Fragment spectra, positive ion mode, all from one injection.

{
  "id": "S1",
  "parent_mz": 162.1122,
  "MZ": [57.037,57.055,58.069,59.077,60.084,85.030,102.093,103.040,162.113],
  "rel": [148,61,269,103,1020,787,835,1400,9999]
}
Tentative composition C7H16NO3+. A better scan would help confirm this. Elutes at 0.4 min.

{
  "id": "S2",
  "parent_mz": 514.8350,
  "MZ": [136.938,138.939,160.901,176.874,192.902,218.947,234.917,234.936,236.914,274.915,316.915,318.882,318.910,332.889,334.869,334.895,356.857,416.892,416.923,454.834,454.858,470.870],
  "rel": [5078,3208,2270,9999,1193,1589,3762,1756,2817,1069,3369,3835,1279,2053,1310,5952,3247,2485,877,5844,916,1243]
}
Reads as inorganic or metal-containing ion. Estimated probability 0.80. Elutes at 0.5 min.

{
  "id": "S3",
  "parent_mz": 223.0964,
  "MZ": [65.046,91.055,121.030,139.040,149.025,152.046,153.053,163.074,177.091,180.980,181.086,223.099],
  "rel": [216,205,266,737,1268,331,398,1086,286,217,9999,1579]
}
Composition C12H15O4+; not identified further. A better scan would help confirm this. Estimated probability 0.98. Elutes at 0.5 min.
Assigned peaks: 139.040 = C7H7O3+; 181.086 = C10H13O3+; 223.099 = C12H15O4+ precursor
Structure candidates for C12H16O5 [M+H-H2O]+, most likely first: 30% CMPF, CCCc1oc(CCC(=O)O)c(C(=O)O)c1C; 70% not listed

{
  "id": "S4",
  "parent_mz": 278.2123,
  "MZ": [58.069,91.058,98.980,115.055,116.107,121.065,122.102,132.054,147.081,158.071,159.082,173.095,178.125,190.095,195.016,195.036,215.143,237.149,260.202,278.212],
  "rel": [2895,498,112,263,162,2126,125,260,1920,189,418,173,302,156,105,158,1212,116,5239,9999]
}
Neutral losses: H2O to 260.202. Fragments with one fitting formula: 121.065 C8H9O+. Elutes at 0.5 min.

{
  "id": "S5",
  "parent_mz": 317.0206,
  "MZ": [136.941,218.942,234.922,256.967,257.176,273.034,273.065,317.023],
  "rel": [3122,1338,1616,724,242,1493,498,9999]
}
Reads as inorganic or metal-containing ion. Estimated probability 0.65. Elutes at 0.5 min.

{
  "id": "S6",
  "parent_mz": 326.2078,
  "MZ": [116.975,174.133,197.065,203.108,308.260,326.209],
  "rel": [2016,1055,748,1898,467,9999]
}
Tentative composition C19H29NNaO2+. This ion alone may not settle the call. Elutes at 1.0 min.

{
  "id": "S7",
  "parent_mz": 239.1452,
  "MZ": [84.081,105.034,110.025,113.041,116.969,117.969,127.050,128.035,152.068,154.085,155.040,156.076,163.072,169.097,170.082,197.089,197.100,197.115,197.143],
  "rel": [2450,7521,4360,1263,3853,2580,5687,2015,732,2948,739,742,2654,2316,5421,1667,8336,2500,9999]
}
No annotation. Elutes at 1.0 min.

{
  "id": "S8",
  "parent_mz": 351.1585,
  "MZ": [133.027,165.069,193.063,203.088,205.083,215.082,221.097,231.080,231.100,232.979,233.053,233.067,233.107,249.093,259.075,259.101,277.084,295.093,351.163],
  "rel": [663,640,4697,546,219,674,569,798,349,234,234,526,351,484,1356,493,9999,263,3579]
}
Ranked ion formulas (unconfirmed): C14H27N2O6S+ 0.19. Elutes at 1.0 min.

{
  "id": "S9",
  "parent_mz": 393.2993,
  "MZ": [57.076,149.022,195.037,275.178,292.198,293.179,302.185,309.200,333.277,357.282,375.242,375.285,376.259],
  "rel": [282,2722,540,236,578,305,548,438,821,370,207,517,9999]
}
Not annotated. Elutes at 1.2 min.

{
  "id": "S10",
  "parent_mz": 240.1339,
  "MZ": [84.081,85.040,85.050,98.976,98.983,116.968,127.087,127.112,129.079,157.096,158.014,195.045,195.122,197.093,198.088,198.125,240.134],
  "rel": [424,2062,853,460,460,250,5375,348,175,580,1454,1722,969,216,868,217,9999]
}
Fragments with one fitting formula: 127.087 C6H11N2O+, 85.040 C3H5N2O+, 84.081 C5H10N+. Elutes at 1.2 min.

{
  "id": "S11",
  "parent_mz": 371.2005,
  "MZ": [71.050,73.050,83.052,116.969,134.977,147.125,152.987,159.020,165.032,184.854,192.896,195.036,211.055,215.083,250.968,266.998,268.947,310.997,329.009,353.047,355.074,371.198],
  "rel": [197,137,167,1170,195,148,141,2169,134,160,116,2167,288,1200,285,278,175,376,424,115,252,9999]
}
Fragments with one fitting formula: 147.125 C5H15N4O+, 71.050 C4H7O+. Elutes at 1.3 min.

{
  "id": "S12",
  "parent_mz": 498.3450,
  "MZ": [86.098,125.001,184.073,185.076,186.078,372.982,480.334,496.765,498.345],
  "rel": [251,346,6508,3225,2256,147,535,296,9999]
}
Tentative composition C24H51NO7P+. The selected precursor is its M+2 isotope peak. Estimated probability 0.84. Elutes at 1.5 min.

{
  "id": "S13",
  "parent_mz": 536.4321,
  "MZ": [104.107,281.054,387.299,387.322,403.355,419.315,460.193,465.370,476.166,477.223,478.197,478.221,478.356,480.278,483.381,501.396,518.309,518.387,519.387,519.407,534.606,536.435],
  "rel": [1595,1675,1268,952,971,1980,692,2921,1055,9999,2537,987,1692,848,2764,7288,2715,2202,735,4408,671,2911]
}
Tentative composition C32H58NO5+. Elutes at 1.6 min.

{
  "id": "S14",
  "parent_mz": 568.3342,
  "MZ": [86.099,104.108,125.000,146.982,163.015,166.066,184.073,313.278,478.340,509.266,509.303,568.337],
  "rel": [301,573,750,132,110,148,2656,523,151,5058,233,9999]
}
Ion C28H52NNaO7P+, likely [M+Na]+ of C28H52NO7P; structure open. Class: Glycerophospholipids. Estimated probability 0.78. Elutes at 1.6 min.
Assigned peaks: 104.108 = C5H14NO+; 313.278 = C22H35N+•; 509.266 = C25H43NaO7P+; 568.337 = C28H52NNaO7P+ precursor

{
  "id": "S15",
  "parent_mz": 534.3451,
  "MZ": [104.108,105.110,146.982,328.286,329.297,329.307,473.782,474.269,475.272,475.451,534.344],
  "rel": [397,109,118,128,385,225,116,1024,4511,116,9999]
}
Neutral losses: C3H9N to 475.272. Fragments with one fitting formula: 104.108 C5H14NO+. Elutes at 2.0 min.

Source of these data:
Organism listed for the study: Homo sapiens/Rattus norvegicus
Study design: Plasma from obese breast cancer survivors in a clinical weight loss study (low carbohydrate or low fat diet) was profiled by LC-MS, alongside rat plasma and mammary fat pad tissue from a parallel weight loss model.
Sample metadata: method: QTOF positive mode
Study: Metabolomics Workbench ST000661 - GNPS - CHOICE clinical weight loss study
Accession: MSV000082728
